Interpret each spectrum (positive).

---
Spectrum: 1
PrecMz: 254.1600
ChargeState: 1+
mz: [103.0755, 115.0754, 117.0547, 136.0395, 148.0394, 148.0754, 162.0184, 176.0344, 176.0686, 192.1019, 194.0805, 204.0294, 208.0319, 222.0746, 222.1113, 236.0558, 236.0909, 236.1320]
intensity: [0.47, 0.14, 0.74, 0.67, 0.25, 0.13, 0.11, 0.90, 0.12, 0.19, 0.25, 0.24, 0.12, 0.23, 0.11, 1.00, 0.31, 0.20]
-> The ion is C10H24NO6+. A better scan would help confirm this. Much of the strong signal is not assigned to this ion. tR 3.9 min.

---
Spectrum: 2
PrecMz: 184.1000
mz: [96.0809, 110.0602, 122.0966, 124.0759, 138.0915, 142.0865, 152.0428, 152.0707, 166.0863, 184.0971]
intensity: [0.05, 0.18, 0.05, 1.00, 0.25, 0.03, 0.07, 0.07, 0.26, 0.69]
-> Formula: undetermined. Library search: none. tR 3.9 min.

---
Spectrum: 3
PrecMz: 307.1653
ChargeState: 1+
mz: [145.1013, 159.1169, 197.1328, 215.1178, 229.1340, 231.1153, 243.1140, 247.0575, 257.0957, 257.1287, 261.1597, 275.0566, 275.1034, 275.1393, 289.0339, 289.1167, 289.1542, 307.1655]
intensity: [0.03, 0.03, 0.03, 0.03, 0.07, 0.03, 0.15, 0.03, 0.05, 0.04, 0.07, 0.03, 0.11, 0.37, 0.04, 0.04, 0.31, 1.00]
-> Tentative composition C16H23N2O4+. tR 3.9 min.
Fragment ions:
307.1655: C16H23N2O4+ precursor
289.1542: C16H21N2O3+ (loss of H2O)
275.1393: C15H19N2O3+ (loss of CH4O)
261.1597: C15H21N2O2+ (loss of CH2O2)
257.1287: C15H17N2O2+ (loss of CH6O2)
243.1140: C14H15N2O2+ (loss of C2H8O2)
229.1340: C14H17N2O+ (loss of C2H6O3)
215.1178: C13H15N2O+ (loss of C3H8O3)
197.1328: C15H17+
159.1169: C12H15+

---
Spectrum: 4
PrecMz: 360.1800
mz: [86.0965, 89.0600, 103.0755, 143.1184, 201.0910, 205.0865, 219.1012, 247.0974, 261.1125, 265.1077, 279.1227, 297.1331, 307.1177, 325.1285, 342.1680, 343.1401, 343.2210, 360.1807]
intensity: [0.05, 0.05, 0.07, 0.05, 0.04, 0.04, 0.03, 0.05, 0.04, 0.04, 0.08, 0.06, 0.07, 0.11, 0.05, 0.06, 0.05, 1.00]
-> Reads as metal adduct ion. tR 4.0 min.

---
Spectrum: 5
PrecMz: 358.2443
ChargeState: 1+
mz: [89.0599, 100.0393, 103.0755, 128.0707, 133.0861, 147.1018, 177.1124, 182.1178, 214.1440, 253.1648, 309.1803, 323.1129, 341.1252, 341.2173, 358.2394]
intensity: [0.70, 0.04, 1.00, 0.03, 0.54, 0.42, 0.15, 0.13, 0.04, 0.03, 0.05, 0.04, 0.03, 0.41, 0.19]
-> [M+NH4]+ of C15H32O8, probably COCCOCCOCCOCCOCCOCCOCCO. Class: Organooxygen compounds. tR 4.0 min.
Fragment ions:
341.2173: C15H33O8+ (loss of NH3)
182.1178: C10H16NO2+
177.1124: C8H17O4+
147.1018: C7H15O3+ (*CCOCCOCCOC)
133.0861: C6H13O3+
103.0755: C5H11O2+ (*CCOCCOC)
89.0599: C4H9O2+
Structure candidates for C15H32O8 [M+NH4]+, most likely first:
COCCOCCOCCOCCOCCOCCOCCO (0.74)
not listed (0.26)

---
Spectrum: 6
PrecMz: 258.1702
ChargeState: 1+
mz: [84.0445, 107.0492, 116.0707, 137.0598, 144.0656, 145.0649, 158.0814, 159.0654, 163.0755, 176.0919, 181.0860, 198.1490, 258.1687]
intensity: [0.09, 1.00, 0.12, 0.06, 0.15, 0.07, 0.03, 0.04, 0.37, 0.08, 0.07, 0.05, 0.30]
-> C13H24NO4+; most likely C13H23NO4 as [M+H]+. No structure assigned. tR 4.0 min.
Fragment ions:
258.1687: C13H24NO4+ precursor
198.1490: C11H20NO2+ (loss of C2H4O2)
181.0860: C10H13O3+ (loss of C3H11NO)
176.0919: C7H14NO4+ (loss of C6H10)
163.0755: C10H11O2+ (loss of C3H13NO2)
159.0654: C7H11O4+ (loss of C6H13N)
145.0649: C10H9O+
144.0656: C6H10NO3+
137.0598: C8H9O2+
116.0707: C5H10NO2+
107.0492: C7H7O+
84.0445: C4H6NO+
Structure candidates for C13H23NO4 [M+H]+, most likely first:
COC(=O)CCC(NC1CCCCC1)C(=O)OC (in silico) (0.11)
not listed (0.89)

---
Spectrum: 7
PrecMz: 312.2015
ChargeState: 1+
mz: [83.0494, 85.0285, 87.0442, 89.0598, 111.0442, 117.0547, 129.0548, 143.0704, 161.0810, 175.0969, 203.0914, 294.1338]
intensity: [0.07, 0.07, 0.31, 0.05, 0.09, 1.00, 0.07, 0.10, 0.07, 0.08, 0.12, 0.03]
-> C13H30NO7+; most likely C13H26O7 as [M+NH4]+. No structure assigned. A better scan would help confirm this. tR 4.0 min.
Fragment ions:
161.0810: C7H13O4+
143.0704: C7H11O3+
129.0548: C6H9O3+
117.0547: C5H9O3+
111.0442: C6H7O2+
89.0598: C4H9O2+
87.0442: C4H7O2+
85.0285: C4H5O2+
83.0494: C5H7O+

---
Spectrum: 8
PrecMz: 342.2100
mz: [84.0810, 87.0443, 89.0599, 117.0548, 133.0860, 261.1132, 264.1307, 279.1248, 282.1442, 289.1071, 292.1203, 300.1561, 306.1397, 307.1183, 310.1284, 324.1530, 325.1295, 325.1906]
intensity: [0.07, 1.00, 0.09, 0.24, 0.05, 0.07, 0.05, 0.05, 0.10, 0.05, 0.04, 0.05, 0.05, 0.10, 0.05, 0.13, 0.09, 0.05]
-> By mass alone: 133.0860 C6H13O3+, 117.0548 C5H9O3+, 89.0599 C4H9O2+, 87.0443 C4H7O2+, 84.0810 C5H10N+. Ranked ion formulas (unconfirmed): C18H32NO3S+ (41% of fragment height). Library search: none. tR 4.0 min.

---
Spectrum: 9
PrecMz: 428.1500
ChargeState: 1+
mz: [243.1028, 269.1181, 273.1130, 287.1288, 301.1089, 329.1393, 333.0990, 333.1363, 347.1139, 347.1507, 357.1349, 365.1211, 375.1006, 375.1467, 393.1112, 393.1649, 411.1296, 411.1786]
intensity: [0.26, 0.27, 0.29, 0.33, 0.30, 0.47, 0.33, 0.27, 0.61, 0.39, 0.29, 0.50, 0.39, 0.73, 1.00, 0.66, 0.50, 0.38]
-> Formula: undetermined. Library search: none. tR 4.0 min.

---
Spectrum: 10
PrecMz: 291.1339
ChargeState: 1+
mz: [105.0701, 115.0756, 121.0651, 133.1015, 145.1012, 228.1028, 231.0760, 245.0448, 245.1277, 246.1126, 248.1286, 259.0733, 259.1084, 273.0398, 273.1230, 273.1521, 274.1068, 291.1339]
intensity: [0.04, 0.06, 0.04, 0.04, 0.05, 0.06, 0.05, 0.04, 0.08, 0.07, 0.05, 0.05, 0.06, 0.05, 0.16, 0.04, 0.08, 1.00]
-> Tentative composition C15H19N2O4+. Possibly formed in the source. tR 4.0 min.
Fragment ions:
291.1339: C15H19N2O4+ precursor
274.1068: C15H16NO4+ (loss of NH3)
273.1230: C15H17N2O3+ (loss of H2O)
259.1084: C14H15N2O3+ (loss of CH4O)
248.1286: C14H18NO3+ (loss of HNCO)
246.1126: C14H16NO3+ (loss of CH3NO)
231.0760: C12H11N2O3+ (loss of C3H8O)
228.1028: C14H14NO2+ (loss of CH5NO2)
133.1015: C10H13+
121.0651: C8H9O+
115.0756: C6H11O2+
105.0701: C8H9+

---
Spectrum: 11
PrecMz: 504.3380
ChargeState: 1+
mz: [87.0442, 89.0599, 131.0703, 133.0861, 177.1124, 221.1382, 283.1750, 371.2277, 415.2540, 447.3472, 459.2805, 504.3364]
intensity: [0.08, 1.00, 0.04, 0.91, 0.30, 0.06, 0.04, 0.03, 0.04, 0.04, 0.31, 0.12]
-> [M+NH4]+ of C22H46O11; best candidate, uncertain: CCOCCOCCOCCOCCOCCOCCOCCOCCOCCOCCO. tR 4.1 min.
Fragment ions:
504.3364: C22H50NO11+ precursor
459.2805: C20H43O11+ (loss of C2H7N)
221.1382: C10H21O5+
177.1124: C8H17O4+
133.0861: C6H13O3+
89.0599: C4H9O2+
87.0442: C4H7O2+
Structure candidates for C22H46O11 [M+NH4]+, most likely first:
CCOCCOCCOCCOCCOCCOCCOCCOCCOCCOCCO (0.64)
OCCOCCOCCOCCOCCCCOCCOCCOCCOCCOCCO (0.03)
not listed (0.33)

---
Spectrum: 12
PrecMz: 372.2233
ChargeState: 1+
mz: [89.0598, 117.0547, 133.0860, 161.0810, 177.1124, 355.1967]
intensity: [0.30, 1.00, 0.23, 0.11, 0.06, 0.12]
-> [M+NH4]+ of C15H30O9, probably COC(=O)COCCOCCOCCOCCOCCOCCO. tR 4.1 min.
Fragment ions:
355.1967: C15H31O9+ (loss of NH3)
177.1124: C8H17O4+ (*CCOCCOCCOCCO)
161.0810: C7H13O4+
133.0860: C6H13O3+ (*CCOCCOCCO)
117.0547: C5H9O3+
89.0598: C4H9O2+ (*CCOCCO)
Structure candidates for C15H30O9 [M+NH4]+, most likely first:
COC(=O)COCCOCCOCCOCCOCCOCCO (0.73)
O=C(O)CCOCCOCCOCCOCCOCCOCCO (0.05)
not listed (0.22)

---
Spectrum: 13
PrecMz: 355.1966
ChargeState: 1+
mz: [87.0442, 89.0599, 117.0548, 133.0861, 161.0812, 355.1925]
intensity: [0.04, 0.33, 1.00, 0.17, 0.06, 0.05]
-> [M+H]+ of C15H30O9; a weak lead is COC(=O)COCCOCCOCCOCCOCCOCCO or something close to it. tR 4.1 min.
Fragment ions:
355.1925: C15H31O9+ precursor
161.0812: C7H13O4+
133.0861: C6H13O3+
117.0548: C5H9O3+
89.0599: C4H9O2+
87.0442: C4H7O2+
Structure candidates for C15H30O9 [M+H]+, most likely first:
COC(=O)COCCOCCOCCOCCOCCOCCO (0.27)
not listed (0.73)

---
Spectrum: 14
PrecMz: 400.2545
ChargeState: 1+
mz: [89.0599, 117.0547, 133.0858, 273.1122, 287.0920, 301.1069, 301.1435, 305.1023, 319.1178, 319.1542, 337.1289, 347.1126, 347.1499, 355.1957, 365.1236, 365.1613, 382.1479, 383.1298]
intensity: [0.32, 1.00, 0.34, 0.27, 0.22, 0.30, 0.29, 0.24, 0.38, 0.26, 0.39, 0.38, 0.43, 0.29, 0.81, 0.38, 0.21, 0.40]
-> C17H38NO9+; most likely C17H34O9 as [M+NH4]+. No structure assigned. Much of the strong signal is not assigned to this ion. tR 4.1 min.

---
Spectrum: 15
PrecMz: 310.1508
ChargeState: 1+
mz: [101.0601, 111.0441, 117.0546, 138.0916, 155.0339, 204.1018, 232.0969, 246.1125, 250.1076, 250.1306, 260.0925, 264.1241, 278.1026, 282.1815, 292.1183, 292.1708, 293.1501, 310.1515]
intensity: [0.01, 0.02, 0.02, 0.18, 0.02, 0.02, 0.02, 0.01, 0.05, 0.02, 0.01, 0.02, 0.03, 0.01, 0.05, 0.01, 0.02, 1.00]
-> Precursor loses C2H4O2 to 250.1306. By mass alone: 138.0916 C8H12NO+, 117.0546 C5H9O3+, 111.0441 C6H7O2+, 101.0601 C5H9O2+. Ranked ion formulas (unconfirmed): C12H24NO8+ (38% of fragment height). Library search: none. tR 4.1 min.

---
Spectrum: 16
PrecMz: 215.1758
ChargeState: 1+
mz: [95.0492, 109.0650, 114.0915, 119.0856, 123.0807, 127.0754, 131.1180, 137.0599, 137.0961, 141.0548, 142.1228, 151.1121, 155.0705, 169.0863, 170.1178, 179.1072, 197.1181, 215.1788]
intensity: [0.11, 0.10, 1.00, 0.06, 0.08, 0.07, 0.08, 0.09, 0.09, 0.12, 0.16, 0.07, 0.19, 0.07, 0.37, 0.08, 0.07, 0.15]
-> C11H23N2O2+; most likely C11H22N2O2 as [M+H]+. No structure assigned. tR 4.1 min.
Fragment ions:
170.1178: C9H16NO2+ (loss of C2H7N)
151.1121: C10H15O+ (loss of CH8N2O)
142.1228: C8H16NO+ (loss of C3H7NO)
137.0961: C9H13O+ (loss of C2H10N2O)
131.1180: C6H15N2O+ (loss of C5H8O)
127.0754: C7H11O2+ (loss of C4H12N2)
123.0807: C8H11O+ (loss of C3H12N2O)
119.0856: C9H11+ (loss of C2H12N2O2)
114.0915: C6H12NO+
109.0650: C7H9O+
95.0492: C6H7O+

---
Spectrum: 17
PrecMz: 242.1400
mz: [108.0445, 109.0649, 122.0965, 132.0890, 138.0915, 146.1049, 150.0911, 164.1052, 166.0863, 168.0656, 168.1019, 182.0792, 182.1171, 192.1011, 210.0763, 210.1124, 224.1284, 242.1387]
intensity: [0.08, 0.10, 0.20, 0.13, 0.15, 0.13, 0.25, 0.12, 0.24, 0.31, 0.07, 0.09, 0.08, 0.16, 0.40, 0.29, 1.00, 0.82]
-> C12H20NO4+; most likely C12H19NO4 as [M+H]+. No structure assigned. tR 4.1 min.
Fragment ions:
242.1387: C12H20NO4+ precursor
224.1284: C12H18NO3+ (loss of H2O)
210.1124: C11H16NO3+ (loss of CH4O)
182.1171: C10H16NO2+ (loss of C2H4O2)
168.1019: C9H14NO2+ (loss of C3H6O2)
168.0656: C8H10NO3+ (loss of C4H10O)
166.0863: C9H12NO2+ (loss of C3H8O2)
150.0911: C9H12NO+ (loss of C3H8O3)
138.0915: C8H12NO+
122.0965: C8H12N+
109.0649: C7H9O+
108.0445: C6H6NO+

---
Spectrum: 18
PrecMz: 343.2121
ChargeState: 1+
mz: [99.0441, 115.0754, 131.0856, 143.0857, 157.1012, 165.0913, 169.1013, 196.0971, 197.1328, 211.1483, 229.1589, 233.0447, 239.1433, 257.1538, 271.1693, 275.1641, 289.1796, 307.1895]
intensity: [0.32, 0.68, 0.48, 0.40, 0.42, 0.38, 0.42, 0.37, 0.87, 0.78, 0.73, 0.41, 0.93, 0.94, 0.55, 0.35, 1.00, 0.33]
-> Precursor loses 3 H2O to 289.1796. Ranked ion formulas (unconfirmed): C18H31O6+ (87% of fragment height). If C18H31O6+: assigned ions: 289.1796 C18H25O3+, 275.1641 C17H23O3+, 271.1693 C18H23O2+, 257.1538 C17H21O2+, 239.1433 C17H19O+, 229.1589 C16H21O+, 211.1483 C16H19+, 197.1328 C15H17+, 169.1013 C13H13+, 165.0913 C10H13O2+, 157.1012 C12H13+, 143.0857 C11H11+, 115.0754 C6H11O2+, 99.0441 C5H7O2+. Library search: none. tR 4.1 min.

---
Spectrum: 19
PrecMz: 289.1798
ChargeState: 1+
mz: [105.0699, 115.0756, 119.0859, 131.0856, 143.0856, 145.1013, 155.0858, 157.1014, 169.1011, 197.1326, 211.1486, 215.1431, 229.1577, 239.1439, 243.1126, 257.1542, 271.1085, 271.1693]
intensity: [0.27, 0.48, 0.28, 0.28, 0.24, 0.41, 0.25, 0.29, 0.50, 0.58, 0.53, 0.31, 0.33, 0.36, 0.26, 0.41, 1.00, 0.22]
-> The ion is C18H25O3+. tR 4.1 min.
Fragment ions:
271.1693: C18H23O2+ (loss of H2O)
257.1542: C17H21O2+ (loss of CH4O)
239.1439: C17H19O+ (loss of CH6O2)
215.1431: C15H19O+ (loss of C3H6O2)
211.1486: C16H19+ (loss of C2H6O3)
197.1326: C15H17+ (loss of C3H8O3)
169.1011: C13H13+
157.1014: C12H13+
155.0858: C12H11+
143.0856: C11H11+
119.0859: C9H11+
115.0756: C6H11O2+
105.0699: C8H9+

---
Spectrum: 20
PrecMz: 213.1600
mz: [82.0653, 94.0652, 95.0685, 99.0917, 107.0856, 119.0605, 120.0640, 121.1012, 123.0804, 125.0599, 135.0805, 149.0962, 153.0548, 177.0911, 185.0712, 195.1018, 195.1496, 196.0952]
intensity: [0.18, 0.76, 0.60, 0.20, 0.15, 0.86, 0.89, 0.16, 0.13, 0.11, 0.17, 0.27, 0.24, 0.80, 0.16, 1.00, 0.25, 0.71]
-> The ion is C11H21N2O2+. A better scan would help confirm this. tR 4.1 min.

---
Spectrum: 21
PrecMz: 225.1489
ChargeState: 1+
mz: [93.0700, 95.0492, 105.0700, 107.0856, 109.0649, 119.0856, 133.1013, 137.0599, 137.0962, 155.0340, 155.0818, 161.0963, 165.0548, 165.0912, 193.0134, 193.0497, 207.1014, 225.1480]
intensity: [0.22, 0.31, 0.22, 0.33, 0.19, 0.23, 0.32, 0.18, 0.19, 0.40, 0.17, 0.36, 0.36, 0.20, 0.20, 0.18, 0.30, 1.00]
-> C13H21O3+; most likely C13H20O3 as [M+H]+. No structure assigned. tR 4.1 min.
Fragment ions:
225.1480: C13H21O3+ precursor
165.0912: C10H13O2+ (loss of C3H8O)
161.0963: C11H13O+ (loss of C2H8O2)
137.0962: C9H13O+ (loss of C4H8O2)
137.0599: C8H9O2+ (loss of C5H12O)
133.1013: C10H13+ (loss of C3H8O3)
119.0856: C9H11+
109.0649: C7H9O+
107.0856: C8H11+
105.0700: C8H9+
95.0492: C6H7O+
93.0700: C7H9+

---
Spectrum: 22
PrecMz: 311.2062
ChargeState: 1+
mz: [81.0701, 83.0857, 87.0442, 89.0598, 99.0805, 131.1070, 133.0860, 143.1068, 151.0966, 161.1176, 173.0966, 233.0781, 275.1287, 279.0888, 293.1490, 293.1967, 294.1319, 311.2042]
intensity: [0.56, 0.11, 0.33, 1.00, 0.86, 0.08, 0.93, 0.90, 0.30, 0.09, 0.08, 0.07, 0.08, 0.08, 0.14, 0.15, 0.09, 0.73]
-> Precursor loses H2O to 293.1967. Ranked ion formulas (unconfirmed): C14H31O7+ (76% of fragment height). The first would be C14H30O7 as [M+H]+. If C14H31O7+: peaks explained: 293.1967 C14H29O6+, 161.1176 C8H17O3+, 151.0966 C6H15O4+, 143.1068 C8H15O2+, 133.0860 C6H13O3+, 131.1070 C7H15O2+, 99.0805 C6H11O+, 89.0598 C4H9O2+, 87.0442 C4H7O2+, 83.0857 C6H11+, 81.0701 C6H9+. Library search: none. tR 4.1 min.

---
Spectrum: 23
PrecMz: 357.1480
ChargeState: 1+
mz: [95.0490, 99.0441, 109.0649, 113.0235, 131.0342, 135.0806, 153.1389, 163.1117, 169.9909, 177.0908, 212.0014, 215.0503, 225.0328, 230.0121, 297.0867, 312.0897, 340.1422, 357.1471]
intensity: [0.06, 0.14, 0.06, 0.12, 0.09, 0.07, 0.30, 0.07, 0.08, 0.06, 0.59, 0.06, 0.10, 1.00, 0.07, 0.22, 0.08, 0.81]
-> Precursor loses C2H7N to 312.0897. Ranked ion formulas (unconfirmed): C16H25N2O5S+ (86% of fragment height); C19H22ClN4O+ (67% of fragment height). The first would be C16H24N2O5S as [M+H]+. If C16H25N2O5S+: peaks explained: 312.0897 C14H18NO5S+, 230.0121 C8H8NO5S+, 225.0328 C9H9N2O3S+, 212.0014 C8H6NO4S+, 177.0908 C11H13O2+, 169.9909 C6H4NO3S+, 163.1117 C11H15O+, 153.1389 C9H17N2+, 135.0806 C9H11O+, 131.0342 C5H7O4+, 113.0235 C5H5O3+, 109.0649 C7H9O+, 99.0441 C5H7O2+, 95.0490 C6H7O+. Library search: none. tR 4.2 min.

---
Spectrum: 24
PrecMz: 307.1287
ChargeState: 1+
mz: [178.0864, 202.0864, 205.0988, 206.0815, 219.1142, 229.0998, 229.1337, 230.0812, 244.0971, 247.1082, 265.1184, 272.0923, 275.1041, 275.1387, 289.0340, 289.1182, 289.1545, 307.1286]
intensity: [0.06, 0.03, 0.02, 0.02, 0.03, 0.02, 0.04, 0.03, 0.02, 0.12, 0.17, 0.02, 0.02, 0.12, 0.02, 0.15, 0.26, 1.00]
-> Tentative composition C15H19N2O5+. tR 4.2 min.
Fragment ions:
307.1286: C15H19N2O5+ precursor
289.1182: C15H17N2O4+ (loss of H2O)
272.0923: C15H14NO4+ (loss of H2O + NH3)
265.1184: C13H17N2O4+ (loss of C2H2O)
247.1082: C13H15N2O3+ (loss of C2H4O2)
244.0971: C14H14NO3+ (loss of CH5NO2)
230.0812: C13H12NO3+ (loss of C2H7NO2)
229.1337: C14H17N2O+ (loss of CH2O4)
206.0815: C11H12NO3+
202.0864: C12H12NO2+
178.0864: C10H12NO2+

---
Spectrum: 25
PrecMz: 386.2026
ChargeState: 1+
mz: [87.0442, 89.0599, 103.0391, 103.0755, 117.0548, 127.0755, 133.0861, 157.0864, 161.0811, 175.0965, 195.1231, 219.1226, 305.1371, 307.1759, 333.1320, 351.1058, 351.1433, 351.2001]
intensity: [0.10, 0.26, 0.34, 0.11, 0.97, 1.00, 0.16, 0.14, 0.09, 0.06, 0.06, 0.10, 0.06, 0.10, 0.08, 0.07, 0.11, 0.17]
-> Tentative composition C15H32NO10+. tR 4.2 min.
Fragment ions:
307.1759: C14H27O7+ (loss of CH5NO3)
219.1226: C10H19O5+
195.1231: C8H19O5+
175.0965: C8H15O4+
161.0811: C7H13O4+
157.0864: C8H13O3+
133.0861: C6H13O3+
127.0755: C7H11O2+
117.0548: C5H9O3+
103.0755: C5H11O2+
103.0391: C4H7O3+
89.0599: C4H9O2+
87.0442: C4H7O2+

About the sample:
Source given for the study: environmental samples
Mass spectrometer: Q Exactive
Setting: coral reef, Moorea
Material: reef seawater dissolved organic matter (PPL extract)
Extract: solid-phase extraction (PPL)
Dataset: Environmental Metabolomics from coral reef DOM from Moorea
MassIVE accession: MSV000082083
